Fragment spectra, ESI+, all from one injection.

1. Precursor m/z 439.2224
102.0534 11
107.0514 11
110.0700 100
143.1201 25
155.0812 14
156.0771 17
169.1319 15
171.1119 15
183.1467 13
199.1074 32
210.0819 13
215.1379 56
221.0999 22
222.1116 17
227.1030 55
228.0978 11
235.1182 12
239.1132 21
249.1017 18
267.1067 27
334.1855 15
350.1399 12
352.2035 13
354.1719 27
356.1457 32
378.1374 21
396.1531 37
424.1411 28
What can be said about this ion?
Small ions: 102.0534 C4H8NO2+. Formula: undetermined. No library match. RT = 1.9 min

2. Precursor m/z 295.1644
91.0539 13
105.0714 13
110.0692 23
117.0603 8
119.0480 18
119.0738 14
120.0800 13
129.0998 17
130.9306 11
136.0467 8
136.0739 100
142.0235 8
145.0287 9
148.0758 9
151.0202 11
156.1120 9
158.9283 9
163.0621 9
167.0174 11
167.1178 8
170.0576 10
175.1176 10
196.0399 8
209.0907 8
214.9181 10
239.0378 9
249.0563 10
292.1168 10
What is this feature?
Tentative composition C15H23N2O4+. RT = 2.1 min.
Peak assignments: 91.0539 C7H7+; 119.0480 C8H7O+; 136.0739 C8H10NO+; 145.0287 C9H5O2+; 148.0758 C9H10NO+; 167.1178 C9H15N2O+; 209.0907 C10H13N2O3+

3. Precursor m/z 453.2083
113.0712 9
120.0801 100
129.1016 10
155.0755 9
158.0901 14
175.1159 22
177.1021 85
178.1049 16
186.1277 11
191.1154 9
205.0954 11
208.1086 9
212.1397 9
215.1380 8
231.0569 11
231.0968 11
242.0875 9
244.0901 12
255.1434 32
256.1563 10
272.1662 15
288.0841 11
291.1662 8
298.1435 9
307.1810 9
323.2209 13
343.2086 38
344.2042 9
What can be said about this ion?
Small ions: 113.0712 C5H9N2O+. Formula: undetermined. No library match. RT = 2.2 min

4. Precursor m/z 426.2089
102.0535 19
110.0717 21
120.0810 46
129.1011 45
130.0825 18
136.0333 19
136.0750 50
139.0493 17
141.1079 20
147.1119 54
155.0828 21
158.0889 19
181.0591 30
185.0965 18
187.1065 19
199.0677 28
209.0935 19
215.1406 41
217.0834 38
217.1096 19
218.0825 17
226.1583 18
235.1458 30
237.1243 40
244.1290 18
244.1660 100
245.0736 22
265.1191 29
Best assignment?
Small ions: 102.0535 C4H8NO2+. Formula: undetermined. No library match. RT = 2.3 min

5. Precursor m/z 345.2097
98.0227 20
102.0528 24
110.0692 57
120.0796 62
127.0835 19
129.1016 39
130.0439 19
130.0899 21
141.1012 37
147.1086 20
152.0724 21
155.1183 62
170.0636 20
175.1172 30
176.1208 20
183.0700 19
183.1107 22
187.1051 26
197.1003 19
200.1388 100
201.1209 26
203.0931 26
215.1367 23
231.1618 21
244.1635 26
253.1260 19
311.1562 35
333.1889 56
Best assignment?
Tentative composition C15H29N4O5+. This spectrum alone may not be enough to confirm it. RT = 2.5 min.
Peak assignments: 98.0227 C4H4NO2+; 141.1012 C7H13N2O+; 155.1183 C8H15N2O+; 175.1172 C6H15N4O2+; 183.1107 C9H15N2O2+; 200.1388 C9H18N3O2+; 201.1209 C9H17N2O3+; 215.1367 C10H19N2O3+; 244.1635 C11H22N3O3+

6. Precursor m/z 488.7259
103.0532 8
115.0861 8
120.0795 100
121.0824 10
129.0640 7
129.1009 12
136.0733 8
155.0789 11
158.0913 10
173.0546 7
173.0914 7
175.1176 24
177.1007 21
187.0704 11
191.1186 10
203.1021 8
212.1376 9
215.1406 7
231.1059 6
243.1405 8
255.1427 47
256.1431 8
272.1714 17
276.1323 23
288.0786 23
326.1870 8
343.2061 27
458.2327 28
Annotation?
Small ions: 115.0861 C5H11N2O+. Formula: undetermined. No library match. RT = 2.5 min

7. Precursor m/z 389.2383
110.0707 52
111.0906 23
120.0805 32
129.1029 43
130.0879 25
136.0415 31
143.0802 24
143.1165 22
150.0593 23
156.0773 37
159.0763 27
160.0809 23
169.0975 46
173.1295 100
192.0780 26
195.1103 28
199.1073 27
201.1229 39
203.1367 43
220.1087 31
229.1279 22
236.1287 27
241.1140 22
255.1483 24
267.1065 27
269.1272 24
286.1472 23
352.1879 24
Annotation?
Formula: undetermined. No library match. RT = 2.6 min

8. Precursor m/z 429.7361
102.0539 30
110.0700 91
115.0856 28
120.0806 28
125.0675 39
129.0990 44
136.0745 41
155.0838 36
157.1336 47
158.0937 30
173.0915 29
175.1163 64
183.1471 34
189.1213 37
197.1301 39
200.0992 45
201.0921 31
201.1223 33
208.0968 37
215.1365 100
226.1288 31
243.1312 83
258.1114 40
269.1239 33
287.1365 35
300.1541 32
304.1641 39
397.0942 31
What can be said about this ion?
Small ions: 115.0856 C5H11N2O+, 102.0539 C4H8NO2+. Formula: undetermined. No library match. RT = 2.6 min

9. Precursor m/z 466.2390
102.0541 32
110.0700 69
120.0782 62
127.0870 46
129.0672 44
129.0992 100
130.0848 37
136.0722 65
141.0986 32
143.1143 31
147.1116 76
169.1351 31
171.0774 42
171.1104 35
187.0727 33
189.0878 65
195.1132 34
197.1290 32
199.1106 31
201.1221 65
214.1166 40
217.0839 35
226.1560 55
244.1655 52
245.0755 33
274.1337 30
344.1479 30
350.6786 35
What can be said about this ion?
Small ions: 147.1116 C6H15N2O2+, 127.0870 C6H11N2O+, 102.0541 C4H8NO2+. Formula: undetermined. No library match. RT = 2.6 min

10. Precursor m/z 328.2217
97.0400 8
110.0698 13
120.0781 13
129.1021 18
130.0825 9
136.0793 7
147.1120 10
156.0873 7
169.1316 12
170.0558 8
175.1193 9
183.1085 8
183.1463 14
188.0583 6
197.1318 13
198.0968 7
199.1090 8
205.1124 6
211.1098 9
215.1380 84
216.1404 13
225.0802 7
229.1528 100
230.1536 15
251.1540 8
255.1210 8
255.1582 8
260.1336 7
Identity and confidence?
Tentative composition C16H30N3O4+. RT = 2.7 min.
Ranked candidates for C16H29N3O4 [M+H]+: 34% Diprotin B, CC(C)CC(NC(=O)C1CCCN1C(=O)C(N)C(C)C)C(=O)O; 5% CCC(C)C(NC(=O)C1CCCN1C(=O)C(N)C(C)C)C(=O)O; 61% other
Peak assignments: 97.0400 C4H5N2O+; 110.0698 C5H8N3+; 147.1120 C6H15N2O2+; 169.1316 C9H17N2O+; 170.0558 C6H8N3O3+; 197.1318 C15H17+; 215.1380 C10H19N2O3+; 229.1528 C11H21N2O3+; 255.1582 C14H23O4+

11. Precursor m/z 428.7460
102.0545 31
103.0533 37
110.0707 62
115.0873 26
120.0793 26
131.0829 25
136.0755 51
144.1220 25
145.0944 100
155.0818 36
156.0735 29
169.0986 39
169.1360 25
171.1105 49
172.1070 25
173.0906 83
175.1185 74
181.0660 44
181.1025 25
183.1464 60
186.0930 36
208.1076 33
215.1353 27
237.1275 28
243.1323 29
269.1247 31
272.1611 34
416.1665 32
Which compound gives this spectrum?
Small ions: 115.0873 C5H11N2O+, 102.0545 C4H8NO2+. Formula: undetermined. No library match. RT = 2.7 min

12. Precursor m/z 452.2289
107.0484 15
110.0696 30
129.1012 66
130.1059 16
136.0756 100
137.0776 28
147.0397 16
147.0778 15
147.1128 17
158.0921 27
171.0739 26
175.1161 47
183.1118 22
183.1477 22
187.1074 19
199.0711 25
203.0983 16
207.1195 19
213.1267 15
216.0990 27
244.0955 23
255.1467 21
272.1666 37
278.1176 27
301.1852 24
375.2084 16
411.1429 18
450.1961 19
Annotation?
Neutral losses: C6H12O6 to 272.1666. Formula: undetermined. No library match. RT = 2.7 min

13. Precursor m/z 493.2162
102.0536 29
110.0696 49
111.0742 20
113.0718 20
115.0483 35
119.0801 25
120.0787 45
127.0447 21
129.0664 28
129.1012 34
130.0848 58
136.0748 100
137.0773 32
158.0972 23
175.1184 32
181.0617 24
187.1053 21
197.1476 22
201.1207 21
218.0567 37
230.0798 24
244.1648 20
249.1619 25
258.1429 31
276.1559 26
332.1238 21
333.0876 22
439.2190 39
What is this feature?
Small ions: 119.0801 C4H11N2O2+, 113.0718 C5H9N2O+, 102.0536 C4H8NO2+. Formula: undetermined. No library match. RT = 2.7 min

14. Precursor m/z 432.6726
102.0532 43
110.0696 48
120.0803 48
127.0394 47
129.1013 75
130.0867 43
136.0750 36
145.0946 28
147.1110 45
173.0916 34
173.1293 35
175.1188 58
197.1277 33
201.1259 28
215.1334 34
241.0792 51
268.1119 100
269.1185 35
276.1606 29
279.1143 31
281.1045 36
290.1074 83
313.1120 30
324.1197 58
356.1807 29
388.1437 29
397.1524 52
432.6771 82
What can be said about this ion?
Small ions: 147.1110 C6H15N2O2+, 130.0867 C6H12NO2+, 102.0532 C4H8NO2+. Formula: undetermined. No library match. RT = 2.8 min

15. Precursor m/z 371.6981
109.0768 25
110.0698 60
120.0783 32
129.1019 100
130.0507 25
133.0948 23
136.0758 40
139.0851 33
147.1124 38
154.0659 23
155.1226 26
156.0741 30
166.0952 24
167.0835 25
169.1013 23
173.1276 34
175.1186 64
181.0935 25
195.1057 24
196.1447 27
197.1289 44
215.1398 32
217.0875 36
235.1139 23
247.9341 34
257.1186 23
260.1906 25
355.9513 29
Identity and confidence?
Small ions: 169.1013 C13H13+, 109.0768 C6H9N2+. Formula: undetermined. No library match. RT = 2.8 min

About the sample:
Sample origin: Mus musculus
Mass spectrometer: maXis
Study design: Control mouse dataset with aqueous (A) and organic (B) extraction fractions of numbered samples, plus chow, stool, control and QC samples. Runs are triplicate injections of each sample.
Preparation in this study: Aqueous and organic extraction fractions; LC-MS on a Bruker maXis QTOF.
Extract: aqueous
Title: Mouse dataset
Repository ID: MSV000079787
